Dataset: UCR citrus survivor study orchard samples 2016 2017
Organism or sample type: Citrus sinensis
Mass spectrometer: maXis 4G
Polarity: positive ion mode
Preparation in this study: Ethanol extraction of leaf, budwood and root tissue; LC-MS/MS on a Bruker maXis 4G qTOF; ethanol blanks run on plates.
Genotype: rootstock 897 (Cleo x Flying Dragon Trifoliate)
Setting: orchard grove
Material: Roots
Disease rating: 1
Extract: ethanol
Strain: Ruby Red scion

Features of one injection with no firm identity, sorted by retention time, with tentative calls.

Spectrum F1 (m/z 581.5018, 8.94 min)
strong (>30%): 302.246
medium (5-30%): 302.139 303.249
Composition C36H66N2NaO2+; not identified further.

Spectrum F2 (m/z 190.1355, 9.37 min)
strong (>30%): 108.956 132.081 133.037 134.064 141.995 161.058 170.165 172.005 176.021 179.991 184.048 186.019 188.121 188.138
By mass alone: 132.081 C9H10N+. Formula: undetermined. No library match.

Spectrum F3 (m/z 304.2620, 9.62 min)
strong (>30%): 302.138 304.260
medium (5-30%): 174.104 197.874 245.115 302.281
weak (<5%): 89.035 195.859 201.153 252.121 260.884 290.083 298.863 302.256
Ion formula probably C18H35NNaO+. This ion alone may not settle the call.

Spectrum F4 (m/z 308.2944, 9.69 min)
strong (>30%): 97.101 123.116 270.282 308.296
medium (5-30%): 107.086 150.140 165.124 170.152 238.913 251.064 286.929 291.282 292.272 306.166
Ion formula probably C20H38NO+.

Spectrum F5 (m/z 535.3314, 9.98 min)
strong (>30%): 252.175 [C18H22N+]
medium (5-30%): 181.091 184.115 196.114 250.159 [C18H20N+] 253.175 477.340 532.303
weak (<5%): 252.138 [C17H18NO+] 254.174
Ion formula probably C36H43N2O2+. This ion alone may not settle the call.

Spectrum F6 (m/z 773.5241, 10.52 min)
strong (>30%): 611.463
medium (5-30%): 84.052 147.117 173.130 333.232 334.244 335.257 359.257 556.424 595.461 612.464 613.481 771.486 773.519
By mass alone: 147.117 C11H15+. Formula: undetermined. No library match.

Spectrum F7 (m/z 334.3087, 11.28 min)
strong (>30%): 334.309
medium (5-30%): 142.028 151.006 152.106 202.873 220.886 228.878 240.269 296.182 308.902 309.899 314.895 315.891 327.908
Ion formula probably C20H41NNaO+. This ion alone may not settle the call.

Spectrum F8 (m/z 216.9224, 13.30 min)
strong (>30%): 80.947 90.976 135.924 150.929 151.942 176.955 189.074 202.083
Reads as inorganic or metal-containing ion.

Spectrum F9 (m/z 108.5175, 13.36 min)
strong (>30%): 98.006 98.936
Reads as inorganic or metal-containing ion. This scan alone may not settle the call.

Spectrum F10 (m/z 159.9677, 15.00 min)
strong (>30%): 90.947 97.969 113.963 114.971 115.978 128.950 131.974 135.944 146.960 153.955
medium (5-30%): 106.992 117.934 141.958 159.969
Reads as inorganic or metal-containing ion.
